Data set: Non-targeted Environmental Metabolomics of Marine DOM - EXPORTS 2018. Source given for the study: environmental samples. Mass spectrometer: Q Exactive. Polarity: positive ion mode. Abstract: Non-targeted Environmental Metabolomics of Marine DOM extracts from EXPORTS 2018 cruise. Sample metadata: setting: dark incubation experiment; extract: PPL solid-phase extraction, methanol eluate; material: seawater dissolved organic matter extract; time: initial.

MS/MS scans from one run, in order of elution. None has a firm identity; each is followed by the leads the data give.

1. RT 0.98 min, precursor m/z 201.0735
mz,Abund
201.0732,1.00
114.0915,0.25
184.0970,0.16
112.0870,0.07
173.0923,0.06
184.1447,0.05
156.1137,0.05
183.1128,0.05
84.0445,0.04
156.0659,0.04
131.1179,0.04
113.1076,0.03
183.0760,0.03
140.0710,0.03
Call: Best ion formula, uncertain: C7H14NaO5+. This spectrum alone may not be enough to confirm it.

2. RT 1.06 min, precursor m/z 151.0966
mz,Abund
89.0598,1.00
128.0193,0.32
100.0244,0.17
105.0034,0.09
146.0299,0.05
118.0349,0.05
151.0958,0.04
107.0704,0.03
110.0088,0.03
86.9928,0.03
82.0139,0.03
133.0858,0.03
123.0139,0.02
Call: [M+H]+ of C6H14O4, probably Triethylene glycol, OCCOCCOCCO. Class: Organooxygen compounds. Estimated probability 0.80.
Candidates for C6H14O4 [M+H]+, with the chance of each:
Triethylene glycol, OCCOCCOCCO (80%)
none of these (20%)
Peak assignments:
89.0598 C4H9O2+ (piece *CCOCCO)
151.0958 C6H15O4+ precursor

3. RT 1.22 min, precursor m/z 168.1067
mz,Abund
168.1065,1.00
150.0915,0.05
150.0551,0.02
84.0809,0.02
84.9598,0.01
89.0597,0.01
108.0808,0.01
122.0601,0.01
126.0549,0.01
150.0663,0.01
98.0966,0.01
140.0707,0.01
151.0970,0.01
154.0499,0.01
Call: Not annotated.
